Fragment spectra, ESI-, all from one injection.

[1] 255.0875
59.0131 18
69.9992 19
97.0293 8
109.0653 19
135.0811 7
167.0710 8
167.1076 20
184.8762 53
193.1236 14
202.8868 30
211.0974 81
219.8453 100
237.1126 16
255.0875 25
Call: Composition C12H15O6-; not identified further. Much of the strong signal is not assigned to this ion.

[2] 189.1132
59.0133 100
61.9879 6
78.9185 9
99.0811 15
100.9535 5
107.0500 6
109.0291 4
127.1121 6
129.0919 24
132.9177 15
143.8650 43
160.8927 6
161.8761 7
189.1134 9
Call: Best ion formula, uncertain: C9H17O4-. Estimated probability 0.81.
Assigned peaks: 189.1134 = C9H17O4- (precursor); 129.0919 = C7H13O2- loss of C2H4O2; 127.1121 = C8H15O- loss of CH2O3; 109.0291 = C6H5O2- loss of C3H12O2; 107.0500 = C7H7O- loss of C2H10O3; 99.0811 = C6H11O- loss of C3H6O3; 59.0133 = C2H3O2-

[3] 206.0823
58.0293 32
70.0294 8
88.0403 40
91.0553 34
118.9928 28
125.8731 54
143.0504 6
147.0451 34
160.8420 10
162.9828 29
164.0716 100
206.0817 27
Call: Tentatively N-acetylphenylalanine, CC(=O)NC(Cc1ccccc1)C(=O)O (C11H13NO3, [M-H]-). Class: Carboxylic acids and derivatives. Estimated probability 0.50.
Structure candidates for C11H13NO3 [M-H]-, most likely first: N-acetylphenylalanine, CC(=O)NC(Cc1ccccc1)C(=O)O, p=50%; not listed, p=50%
Assigned peaks: 206.0817 = C11H12NO3- (precursor); 164.0716 = C9H10NO2- loss of C2H2O; 147.0451 = C9H7O2- loss of C2H5NO; 143.0504 = C10H7O- loss of CH5NO2; 91.0553 = C7H7-; 88.0403 = C3H6NO2-; 70.0294 = C3H4NO-; 58.0293 = C2H4NO-

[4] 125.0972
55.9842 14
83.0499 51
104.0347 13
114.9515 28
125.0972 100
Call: Likely formula C8H14O ([M-H]-, ion C8H13O-).

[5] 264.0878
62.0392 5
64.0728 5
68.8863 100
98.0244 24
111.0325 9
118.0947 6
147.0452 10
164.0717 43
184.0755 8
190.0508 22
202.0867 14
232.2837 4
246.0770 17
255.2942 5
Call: Best ion formula, uncertain: C13H14NO5-. Estimated probability 0.85.
Assigned peaks: 246.0770 = C13H12NO4- loss of H2O; 202.0867 = C12H12NO2- loss of CH2O3; 190.0508 = C10H8NO3- loss of C3H6O2; 164.0717 = C9H10NO2-; 147.0452 = C9H7O2-; 98.0244 = C4H4NO2-

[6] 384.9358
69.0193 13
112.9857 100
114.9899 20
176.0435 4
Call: Likely inorganic or metal-containing ion. Estimated probability 0.80.

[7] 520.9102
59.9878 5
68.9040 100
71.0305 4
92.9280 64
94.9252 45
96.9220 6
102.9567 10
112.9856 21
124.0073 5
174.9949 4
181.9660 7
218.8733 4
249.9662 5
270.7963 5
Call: Likely inorganic or metal-containing ion. Estimated probability 0.65.

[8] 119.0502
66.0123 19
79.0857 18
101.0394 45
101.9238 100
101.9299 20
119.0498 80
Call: Best ion formula, uncertain: C8H7O-.
